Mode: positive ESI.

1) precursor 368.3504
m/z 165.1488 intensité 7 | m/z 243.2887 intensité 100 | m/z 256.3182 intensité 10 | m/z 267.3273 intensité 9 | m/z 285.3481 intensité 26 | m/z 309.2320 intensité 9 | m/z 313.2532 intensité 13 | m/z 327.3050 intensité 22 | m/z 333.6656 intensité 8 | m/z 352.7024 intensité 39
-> Ion formula probably C23H46NO2+. This scan alone may not settle the call. Much of the strong signal is not assigned to this ion. Observed at 2282 s.

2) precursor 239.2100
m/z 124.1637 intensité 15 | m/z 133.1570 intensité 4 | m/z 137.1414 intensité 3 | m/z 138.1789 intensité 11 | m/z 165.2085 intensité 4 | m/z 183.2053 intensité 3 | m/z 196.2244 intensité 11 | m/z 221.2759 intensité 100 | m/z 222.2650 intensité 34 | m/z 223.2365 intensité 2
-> Ion formula C14H27N2O+; adduct and structure open. This scan alone may not settle the call. Much of the strong signal is not assigned to this ion. Observed at 2292 s.

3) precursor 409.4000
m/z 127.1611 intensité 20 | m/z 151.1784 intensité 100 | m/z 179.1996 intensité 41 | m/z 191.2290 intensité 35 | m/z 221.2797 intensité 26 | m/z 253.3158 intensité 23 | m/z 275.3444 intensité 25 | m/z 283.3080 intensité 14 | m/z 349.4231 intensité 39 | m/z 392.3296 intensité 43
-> Ion formula C27H53O2+; adduct and structure open. This scan alone may not settle the call. Much of the strong signal is not assigned to this ion. Observed at 2286 s.

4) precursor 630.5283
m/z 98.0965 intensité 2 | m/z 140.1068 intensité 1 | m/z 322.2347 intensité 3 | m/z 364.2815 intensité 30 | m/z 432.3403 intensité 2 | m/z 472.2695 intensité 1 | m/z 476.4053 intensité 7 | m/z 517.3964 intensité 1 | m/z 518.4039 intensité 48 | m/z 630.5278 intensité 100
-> Reads as inorganic or metal-containing ion. This scan alone may not settle the call. Confidence 0.77. Observed at 2299 s.

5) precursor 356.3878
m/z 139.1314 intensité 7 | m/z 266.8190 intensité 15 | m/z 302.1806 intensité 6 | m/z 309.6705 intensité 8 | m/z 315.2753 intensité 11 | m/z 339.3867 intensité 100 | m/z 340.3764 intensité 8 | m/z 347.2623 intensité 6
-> Ion formula probably C23H50NO+. Confidence 0.85. Observed at 2291 s.

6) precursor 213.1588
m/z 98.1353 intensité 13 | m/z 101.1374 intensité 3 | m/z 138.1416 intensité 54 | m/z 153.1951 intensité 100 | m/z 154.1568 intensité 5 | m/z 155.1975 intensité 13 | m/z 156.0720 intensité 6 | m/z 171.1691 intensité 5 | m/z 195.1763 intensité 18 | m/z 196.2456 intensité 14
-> Ion formula C11H21N2O2+; adduct and structure open. This scan alone may not settle the call. Much of the strong signal is not assigned to this ion. Observed at 2283 s.

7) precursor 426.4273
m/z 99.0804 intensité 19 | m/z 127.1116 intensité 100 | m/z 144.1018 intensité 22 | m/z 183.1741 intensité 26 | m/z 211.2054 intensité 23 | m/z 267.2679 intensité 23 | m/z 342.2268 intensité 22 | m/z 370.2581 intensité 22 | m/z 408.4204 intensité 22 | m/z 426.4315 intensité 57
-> Ion formula probably C27H56NO2+. The call may need more than this one scan. Confidence 0.57. Observed at 2292 s.
Annotated peaks: 426.4315: precursor | 408.4204: C27H54NO+ (H2O lost) | 267.2679: C18H35O+ (C9H21NO lost) | 211.2054: C14H27O+ | 183.1741: C12H23O+ | 144.1018: C7H14NO2+ | 127.1116: C8H15O+ | 99.0804: C6H11O+

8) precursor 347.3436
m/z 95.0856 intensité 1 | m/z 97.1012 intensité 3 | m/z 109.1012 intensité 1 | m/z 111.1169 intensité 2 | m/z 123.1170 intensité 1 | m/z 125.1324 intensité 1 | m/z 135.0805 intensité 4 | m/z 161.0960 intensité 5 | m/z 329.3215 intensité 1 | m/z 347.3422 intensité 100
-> Low-mass fragments fit 125.1324 C9H17+, 123.1170 C9H15+, 111.1169 C8H15+, 109.1012 C8H13+, 97.1012 C7H13+, 95.0856 C7H11+. No formula scored well. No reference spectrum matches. Observed at 2302 s.

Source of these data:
Organism or sample type: Homo sapiens
Instrument: LTQ Orbitrap Velos
Treatment: icMERS-CoV infection
Method: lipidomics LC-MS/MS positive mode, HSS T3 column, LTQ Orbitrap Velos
Material: primary human airway epithelial cells
Time: 24 h
Project: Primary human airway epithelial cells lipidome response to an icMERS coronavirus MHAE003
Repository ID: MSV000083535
